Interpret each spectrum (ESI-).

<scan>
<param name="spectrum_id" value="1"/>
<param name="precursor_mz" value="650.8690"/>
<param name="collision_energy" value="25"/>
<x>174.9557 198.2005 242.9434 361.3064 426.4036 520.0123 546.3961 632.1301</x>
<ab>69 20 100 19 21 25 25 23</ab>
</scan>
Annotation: Reads as inorganic or metal-containing ion. A better scan would help confirm this. Observed at 6.1 min.

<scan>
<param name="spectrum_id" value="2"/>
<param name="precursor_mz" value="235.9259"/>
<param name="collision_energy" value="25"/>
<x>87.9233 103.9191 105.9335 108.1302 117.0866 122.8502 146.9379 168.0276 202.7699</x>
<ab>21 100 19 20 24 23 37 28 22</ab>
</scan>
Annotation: Reads as inorganic or metal-containing ion. Observed at 6.1 min.

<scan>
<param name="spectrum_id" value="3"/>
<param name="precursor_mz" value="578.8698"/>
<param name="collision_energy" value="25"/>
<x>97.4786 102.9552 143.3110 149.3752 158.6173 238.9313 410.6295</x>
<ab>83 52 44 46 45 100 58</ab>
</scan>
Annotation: Probably not a sample metabolite as such: salt cluster ion, C8H8O16ClNa8-. A better scan would help confirm this. Observed at 6.1 min.

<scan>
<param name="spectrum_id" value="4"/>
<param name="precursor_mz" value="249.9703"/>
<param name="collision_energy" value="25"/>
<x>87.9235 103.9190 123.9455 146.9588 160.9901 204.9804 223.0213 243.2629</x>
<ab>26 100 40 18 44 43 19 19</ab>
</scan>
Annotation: Reads as inorganic or metal-containing ion. The spectrum may be mixed. Observed at 6.0 min.

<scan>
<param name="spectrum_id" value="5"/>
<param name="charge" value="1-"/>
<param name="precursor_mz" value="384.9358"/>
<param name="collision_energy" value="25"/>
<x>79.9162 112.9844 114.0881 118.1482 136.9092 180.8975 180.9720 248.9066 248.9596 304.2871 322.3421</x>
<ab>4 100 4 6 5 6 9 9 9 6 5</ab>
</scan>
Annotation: Probably not a sample metabolite as such: salt cluster ion, C6O6F9Na2-. Observed at 6.1 min.

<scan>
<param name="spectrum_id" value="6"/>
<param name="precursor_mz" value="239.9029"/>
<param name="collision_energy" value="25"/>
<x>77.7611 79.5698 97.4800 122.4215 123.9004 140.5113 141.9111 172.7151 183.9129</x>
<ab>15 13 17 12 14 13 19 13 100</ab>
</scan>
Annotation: Reads as inorganic or metal-containing ion. A better scan would help confirm this. Observed at 6.0 min.

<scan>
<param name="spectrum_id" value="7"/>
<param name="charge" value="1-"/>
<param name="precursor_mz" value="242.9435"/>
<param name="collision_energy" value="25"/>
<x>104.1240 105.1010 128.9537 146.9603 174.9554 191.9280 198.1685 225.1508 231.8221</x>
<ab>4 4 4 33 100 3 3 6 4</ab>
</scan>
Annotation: Reads as inorganic or metal-containing ion. A better scan would help confirm this. The spectrum may be mixed. Observed at 6.0 min.

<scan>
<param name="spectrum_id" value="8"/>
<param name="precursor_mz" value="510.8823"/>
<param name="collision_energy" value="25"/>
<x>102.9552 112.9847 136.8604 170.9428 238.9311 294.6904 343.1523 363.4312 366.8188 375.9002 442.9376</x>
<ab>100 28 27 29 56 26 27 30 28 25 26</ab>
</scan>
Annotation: Reads as inorganic or metal-containing ion. Observed at 6.0 min.

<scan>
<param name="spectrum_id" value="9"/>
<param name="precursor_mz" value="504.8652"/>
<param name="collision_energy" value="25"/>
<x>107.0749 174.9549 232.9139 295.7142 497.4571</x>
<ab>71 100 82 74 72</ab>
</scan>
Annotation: Reads as inorganic or metal-containing ion. Observed at 6.1 min.

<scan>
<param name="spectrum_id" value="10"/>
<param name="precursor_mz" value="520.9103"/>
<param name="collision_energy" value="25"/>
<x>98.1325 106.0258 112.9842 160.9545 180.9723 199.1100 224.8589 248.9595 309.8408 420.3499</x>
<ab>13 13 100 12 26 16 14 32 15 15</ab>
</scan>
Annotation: Reads as inorganic or metal-containing ion. Observed at 6.1 min.

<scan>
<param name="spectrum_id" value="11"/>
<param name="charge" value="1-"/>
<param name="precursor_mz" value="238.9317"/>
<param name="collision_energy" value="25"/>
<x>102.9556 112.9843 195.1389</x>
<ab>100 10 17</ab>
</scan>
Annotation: Reads as inorganic or metal-containing ion. A better scan would help confirm this. The spectrum may be mixed. Observed at 6.1 min.

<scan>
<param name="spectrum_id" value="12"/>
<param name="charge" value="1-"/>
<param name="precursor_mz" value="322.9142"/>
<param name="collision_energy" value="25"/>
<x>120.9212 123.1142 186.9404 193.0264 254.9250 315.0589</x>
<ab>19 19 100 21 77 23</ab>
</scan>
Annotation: Reads as inorganic or metal-containing ion. Observed at 6.1 min.

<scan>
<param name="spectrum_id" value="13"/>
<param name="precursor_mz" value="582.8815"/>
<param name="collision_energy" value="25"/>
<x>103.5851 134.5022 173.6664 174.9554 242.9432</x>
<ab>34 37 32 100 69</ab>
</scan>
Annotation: Reads as inorganic or metal-containing ion. A better scan would help confirm this. Observed at 6.1 min.

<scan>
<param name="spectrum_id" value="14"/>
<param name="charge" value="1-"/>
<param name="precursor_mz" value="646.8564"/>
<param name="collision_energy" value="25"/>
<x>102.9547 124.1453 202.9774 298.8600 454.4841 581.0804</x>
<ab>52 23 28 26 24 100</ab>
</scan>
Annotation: Reads as inorganic or metal-containing ion. A better scan would help confirm this. Observed at 6.1 min.

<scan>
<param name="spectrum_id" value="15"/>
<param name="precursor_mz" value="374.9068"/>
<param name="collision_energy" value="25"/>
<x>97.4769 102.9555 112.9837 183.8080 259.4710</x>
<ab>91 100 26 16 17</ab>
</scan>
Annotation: Probably not a sample metabolite as such: salt cluster ion, C5H5O10ClNa5-. A better scan would help confirm this. Observed at 6.1 min.

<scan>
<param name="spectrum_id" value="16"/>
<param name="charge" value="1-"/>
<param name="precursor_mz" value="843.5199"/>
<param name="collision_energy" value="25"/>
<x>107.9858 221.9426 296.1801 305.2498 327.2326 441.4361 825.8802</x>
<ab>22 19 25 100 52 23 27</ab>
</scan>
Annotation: Best ion formula, uncertain: C48H76O10P-. A better scan would help confirm this. Observed at 6.1 min.

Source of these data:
Sample origin: Homo sapiens
MS platform: Thermo Q Exactive Orbitrap
Strain: RCC4
Genotype: STBD1 knockdown (shSTBD1)
Material: renal cancer cells
Medium: DMEM with 10% fetal bovine serum
Method: negative ion mode
Extract: methanol-chloroform lipid extraction
Project: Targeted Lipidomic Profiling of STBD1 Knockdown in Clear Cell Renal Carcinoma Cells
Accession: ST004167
